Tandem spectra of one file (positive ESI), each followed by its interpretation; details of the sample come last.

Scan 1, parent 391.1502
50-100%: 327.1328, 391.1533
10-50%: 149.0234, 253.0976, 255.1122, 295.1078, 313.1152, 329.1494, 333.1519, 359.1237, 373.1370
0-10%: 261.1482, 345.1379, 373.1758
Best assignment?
Losses from the precursor: CH4O to 359.1237, CH2O2 + H2O to 327.1328. Observed at 4.2 min.

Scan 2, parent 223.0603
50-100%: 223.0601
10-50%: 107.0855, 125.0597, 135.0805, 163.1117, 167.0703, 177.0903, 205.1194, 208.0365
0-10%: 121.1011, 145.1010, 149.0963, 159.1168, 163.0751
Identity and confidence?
Likely formula C11H10O5 ([M+H]+, ion C11H11O5+). (p = 0.96). Observed at 4.2 min.
Annotated peaks: 107.0855: C8H11+; 125.0597: C7H9O2+ (loss of C4H2O3); 135.0805: C9H11O+ (loss of C2O4); 167.0703: C9H11O3+ (loss of C2O2); 208.0365: C10H8O5+•; 223.0601: C11H11O5+ (precursor)

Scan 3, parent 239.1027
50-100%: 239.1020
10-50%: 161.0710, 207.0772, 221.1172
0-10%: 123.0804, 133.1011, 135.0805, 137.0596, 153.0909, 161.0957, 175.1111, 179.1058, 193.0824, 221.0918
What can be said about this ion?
Likely formula C11H14N2O4 ([M+H]+, ion C11H15N2O4+). (p = 0.84). Observed at 4.3 min.
Annotated peaks: 123.0804: C8H11O+; 133.1011: C10H13+; 135.0805: C9H11O+; 137.0596: C8H9O2+; 153.0909: C9H13O2+ (loss of C2H2N2O2); 161.0710: C9H9N2O+ (loss of C2H6O3); 207.0772: C10H11N2O3+ (loss of CH4O); 221.0918: C11H13N2O3+ (loss of H2O); 239.1020: C11H15N2O4+ (precursor)

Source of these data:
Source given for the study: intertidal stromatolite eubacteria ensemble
MS platform: Q Exactive
Method: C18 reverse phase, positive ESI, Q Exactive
Setting: stromatolite barrage pool
Site: S10
Extract: methanol (100%)
Material: pool water (dissolved organic matter)
Dataset: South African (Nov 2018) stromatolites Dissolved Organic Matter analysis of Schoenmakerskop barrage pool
